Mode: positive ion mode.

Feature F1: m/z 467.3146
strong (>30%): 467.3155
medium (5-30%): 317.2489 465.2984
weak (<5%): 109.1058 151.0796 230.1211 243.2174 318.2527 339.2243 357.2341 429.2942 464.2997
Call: Best ion formula, uncertain: C28H44NaO4+. A better scan would help confirm this. tR 433 s.

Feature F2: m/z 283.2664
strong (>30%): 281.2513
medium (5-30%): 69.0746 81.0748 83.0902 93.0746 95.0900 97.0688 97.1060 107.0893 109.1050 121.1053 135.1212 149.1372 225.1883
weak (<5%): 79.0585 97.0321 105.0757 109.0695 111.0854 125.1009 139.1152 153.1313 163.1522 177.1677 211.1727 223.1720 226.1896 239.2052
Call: Best ion formula, uncertain: C18H35O2+. Some main peaks are unassigned, so the spectrum may be mixed. tR 432 s.

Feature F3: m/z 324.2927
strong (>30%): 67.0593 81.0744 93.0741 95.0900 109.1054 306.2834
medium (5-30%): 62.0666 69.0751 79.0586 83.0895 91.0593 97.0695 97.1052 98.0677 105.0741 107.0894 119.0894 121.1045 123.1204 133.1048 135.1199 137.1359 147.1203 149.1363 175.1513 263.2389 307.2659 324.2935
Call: Best ion formula, uncertain: C20H38NO2+. A better scan would help confirm this. Some main peaks are unassigned, so the spectrum may be mixed. tR 437 s.

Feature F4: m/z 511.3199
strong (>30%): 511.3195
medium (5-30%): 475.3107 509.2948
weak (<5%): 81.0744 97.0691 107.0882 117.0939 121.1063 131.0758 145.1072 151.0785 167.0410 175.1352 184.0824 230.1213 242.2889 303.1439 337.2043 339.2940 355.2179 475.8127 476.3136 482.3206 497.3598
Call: Best ion formula, uncertain: C26H49NaO6P+. This ion alone may not settle the call. tR 414 s.

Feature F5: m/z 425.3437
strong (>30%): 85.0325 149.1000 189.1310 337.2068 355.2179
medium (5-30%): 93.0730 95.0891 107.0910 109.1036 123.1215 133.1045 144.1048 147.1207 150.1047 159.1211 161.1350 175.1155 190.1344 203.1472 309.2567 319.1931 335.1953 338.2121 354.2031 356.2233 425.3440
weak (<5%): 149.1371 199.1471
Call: Best ion formula, uncertain: C29H45O2+. Some main peaks are unassigned, so the spectrum may be mixed. tR 405 s.

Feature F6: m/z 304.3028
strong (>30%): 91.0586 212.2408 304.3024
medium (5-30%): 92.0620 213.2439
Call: Composition C21H38N+; not identified further. A better scan would help confirm this. Some main peaks are unassigned, so the spectrum may be mixed. tR 386 s.

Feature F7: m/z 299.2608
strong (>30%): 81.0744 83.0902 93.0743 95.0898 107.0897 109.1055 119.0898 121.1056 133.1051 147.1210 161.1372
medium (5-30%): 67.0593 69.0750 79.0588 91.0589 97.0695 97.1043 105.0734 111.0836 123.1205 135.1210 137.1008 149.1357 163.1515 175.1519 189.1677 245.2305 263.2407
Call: Composition C18H35O3+; not identified further. A better scan would help confirm this. Some main peaks are unassigned, so the spectrum may be mixed. tR 406 s.

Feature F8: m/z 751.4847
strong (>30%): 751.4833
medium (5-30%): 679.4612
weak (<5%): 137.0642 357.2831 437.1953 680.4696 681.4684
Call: Best ion formula, uncertain: C36H72NaO14+. This ion alone may not settle the call. tR 379 s.
Fragment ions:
- 357.2831 C24H37O2+
- 679.4612 C33H68NaO12+
- 751.4833 precursor

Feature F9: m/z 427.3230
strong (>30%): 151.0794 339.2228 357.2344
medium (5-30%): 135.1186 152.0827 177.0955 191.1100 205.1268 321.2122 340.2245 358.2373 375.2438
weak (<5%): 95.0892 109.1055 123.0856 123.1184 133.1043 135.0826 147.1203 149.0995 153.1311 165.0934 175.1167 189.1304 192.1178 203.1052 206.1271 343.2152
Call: C28H43O3+; most likely C28H42O3 as [M+H]+. No structure assigned. Some main peaks are unassigned, so the spectrum may be mixed. tR 435 s.

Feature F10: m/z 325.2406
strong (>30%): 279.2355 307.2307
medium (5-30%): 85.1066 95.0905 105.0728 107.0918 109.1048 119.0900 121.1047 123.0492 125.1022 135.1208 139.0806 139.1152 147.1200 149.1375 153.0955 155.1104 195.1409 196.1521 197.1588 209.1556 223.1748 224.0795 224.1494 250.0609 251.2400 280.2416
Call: Best ion formula, uncertain: C19H33O4+. tR 378 s.

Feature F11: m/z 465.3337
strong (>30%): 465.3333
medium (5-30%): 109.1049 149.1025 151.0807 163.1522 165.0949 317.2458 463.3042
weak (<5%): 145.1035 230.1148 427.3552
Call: Best ion formula, uncertain: C29H46NaO3+. This ion alone may not settle the call. tR 443 s.

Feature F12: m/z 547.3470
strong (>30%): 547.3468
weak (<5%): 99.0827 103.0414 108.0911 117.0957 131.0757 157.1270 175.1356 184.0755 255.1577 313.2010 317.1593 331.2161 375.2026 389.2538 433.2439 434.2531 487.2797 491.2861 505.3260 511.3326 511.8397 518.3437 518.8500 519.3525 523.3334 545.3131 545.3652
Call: Losses from the precursor: CO to 519.3525, C4H8 to 491.2861. No formula scored well. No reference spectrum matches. tR 441 s.

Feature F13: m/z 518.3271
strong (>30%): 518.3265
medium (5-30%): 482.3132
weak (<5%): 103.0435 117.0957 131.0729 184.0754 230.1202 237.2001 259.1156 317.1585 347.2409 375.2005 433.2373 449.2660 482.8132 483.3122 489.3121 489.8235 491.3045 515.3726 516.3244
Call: Best ion formula, uncertain: C26H49NO7P+. A better scan would help confirm this. tR 426 s.

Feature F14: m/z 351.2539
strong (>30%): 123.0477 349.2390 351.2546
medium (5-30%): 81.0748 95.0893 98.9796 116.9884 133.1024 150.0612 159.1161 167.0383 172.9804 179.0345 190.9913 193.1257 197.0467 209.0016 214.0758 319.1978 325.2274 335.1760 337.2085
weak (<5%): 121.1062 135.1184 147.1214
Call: No formula scored well. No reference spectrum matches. tR 411 s.

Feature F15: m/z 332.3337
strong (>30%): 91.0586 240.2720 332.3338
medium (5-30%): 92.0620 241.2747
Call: Composition C23H42N+; not identified further. A better scan would help confirm this. Some main peaks are unassigned, so the spectrum may be mixed. tR 424 s.

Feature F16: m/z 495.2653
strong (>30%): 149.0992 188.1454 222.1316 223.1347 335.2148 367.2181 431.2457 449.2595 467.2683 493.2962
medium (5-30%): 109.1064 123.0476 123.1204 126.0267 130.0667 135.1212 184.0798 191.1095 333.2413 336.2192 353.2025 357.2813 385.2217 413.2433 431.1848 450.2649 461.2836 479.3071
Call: Losses from the precursor: CH2O2 to 449.2595. No formula scored well. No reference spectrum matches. tR 386 s.

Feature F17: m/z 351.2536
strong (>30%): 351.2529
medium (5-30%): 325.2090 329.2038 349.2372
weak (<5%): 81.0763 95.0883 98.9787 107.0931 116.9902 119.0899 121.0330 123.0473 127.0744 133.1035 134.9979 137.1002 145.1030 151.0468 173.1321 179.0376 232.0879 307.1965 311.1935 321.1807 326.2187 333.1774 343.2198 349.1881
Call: Best ion formula, uncertain: C19H36NaO4+. This ion alone may not settle the call. tR 393 s.

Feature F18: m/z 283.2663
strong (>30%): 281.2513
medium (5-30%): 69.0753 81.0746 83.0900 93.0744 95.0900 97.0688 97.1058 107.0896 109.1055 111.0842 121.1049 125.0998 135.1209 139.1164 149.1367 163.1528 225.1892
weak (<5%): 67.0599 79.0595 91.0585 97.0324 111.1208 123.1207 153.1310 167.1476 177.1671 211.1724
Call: Best ion formula, uncertain: C18H35O2+. Some main peaks are unassigned, so the spectrum may be mixed. tR 434 s.

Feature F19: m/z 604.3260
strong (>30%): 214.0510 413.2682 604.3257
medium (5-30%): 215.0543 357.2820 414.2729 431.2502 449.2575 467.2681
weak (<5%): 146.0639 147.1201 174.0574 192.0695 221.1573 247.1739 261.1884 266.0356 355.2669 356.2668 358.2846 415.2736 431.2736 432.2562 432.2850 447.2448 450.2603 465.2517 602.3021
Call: Best ion formula, uncertain: C34H47NNaO7+. tR 377 s.
Structure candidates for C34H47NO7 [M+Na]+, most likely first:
- CC(CCC(=O)O)C1CCC2C3C(O)CC4CC(OC(=O)CC5C(=O)Nc6ccccc65)CCC4(C)C3CC(O)C12C (in silico): 0.23
- something else: 0.77
Fragment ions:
- 214.0510 C12H8NO3+
- 355.2669 C24H35O2+
- 357.2820 C24H37O2+
- 413.2682 C24H38NaO4+
- 449.2575 C25H37O7+
- 604.3257 precursor

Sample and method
Organism: Mus musculus
MS platform: impact
Material: feces
Infection phase: post
Health: Chagas disease (infected)
Extract: 50% methanol
Method: LC-MS C18 positive ESI, maXis Impact
Treatment: Trypanosoma cruzi infection (CL+Luc)
Time: day 24 post-infection
Latitude and longitude as deposited: 32.84 N, 117.26 W
Accession: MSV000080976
